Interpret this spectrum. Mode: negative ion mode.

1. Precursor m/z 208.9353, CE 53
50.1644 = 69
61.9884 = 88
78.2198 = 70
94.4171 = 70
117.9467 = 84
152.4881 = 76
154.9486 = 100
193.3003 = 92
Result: Reads as inorganic or metal-containing ion. (p = 0.80). Observed at 1650 s.

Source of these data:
Instrument: Thermo Q Exactive Orbitrap
Preparation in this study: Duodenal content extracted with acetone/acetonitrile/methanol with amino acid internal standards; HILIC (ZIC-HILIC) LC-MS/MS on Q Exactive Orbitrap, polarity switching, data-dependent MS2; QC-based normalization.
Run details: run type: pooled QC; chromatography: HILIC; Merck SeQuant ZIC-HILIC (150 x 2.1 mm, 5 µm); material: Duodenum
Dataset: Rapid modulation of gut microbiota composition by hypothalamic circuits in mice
